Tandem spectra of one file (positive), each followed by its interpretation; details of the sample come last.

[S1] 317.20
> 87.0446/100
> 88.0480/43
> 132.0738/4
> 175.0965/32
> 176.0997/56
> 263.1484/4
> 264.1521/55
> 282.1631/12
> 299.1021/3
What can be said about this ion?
Fragments with one fitting formula: 87.0446 C4H7O2+. No formula scored well. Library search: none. RT = 2.3 min

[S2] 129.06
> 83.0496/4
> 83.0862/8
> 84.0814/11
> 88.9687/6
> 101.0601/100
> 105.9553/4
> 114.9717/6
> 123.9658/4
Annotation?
Fragments with one fitting formula: 84.0814 C5H10N+, 83.0862 C6H11+. No formula scored well. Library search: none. RT = 2.3 min

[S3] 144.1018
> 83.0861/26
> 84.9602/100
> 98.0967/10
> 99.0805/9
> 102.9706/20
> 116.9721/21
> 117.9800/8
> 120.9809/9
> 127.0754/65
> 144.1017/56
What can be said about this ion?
Fragments with one fitting formula: 127.0754 C7H11O2+, 99.0805 C6H11O+, 98.0967 C6H12N+, 83.0861 C6H11+. No formula scored well. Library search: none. RT = 2.3 min

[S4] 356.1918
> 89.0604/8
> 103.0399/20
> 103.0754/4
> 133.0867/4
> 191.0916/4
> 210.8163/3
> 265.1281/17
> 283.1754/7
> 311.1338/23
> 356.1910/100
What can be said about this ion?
Fragments with one fitting formula: 103.0754 C5H11O2+, 89.0604 C4H9O2+. Possible markers: 89.0604 (polyethylene glycol unit). No formula scored well. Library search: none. RT = 2.3 min

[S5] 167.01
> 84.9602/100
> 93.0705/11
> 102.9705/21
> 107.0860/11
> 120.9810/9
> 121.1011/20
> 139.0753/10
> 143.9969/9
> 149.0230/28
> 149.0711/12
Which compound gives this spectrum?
Likely calcium adduct ion: CaC3H8N2O2Na+. (p = 0.86). RT = 2.4 min

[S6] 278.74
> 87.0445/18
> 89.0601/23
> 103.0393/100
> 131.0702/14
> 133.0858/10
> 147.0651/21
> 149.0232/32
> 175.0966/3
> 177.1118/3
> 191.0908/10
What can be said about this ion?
No formula scored well. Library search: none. RT = 2.5 min

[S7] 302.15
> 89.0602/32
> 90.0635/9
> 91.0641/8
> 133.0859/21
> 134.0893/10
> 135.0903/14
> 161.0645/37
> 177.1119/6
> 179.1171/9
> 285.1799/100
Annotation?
Fragments with one fitting formula: 89.0602 C4H9O2+. Possible markers: 89.0602 (polyethylene glycol unit). No formula scored well. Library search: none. RT = 2.5 min

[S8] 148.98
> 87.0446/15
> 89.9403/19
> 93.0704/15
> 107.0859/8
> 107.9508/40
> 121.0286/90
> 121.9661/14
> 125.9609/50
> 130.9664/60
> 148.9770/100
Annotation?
Reads as inorganic or metal-containing ion. (p = 0.80). RT = 2.5 min

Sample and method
Organism or sample type: Homo sapiens
Acquired on: Q Exactive
Material: feces
Method: Q Exactive
Project: AMG SeedGrant
MassIVE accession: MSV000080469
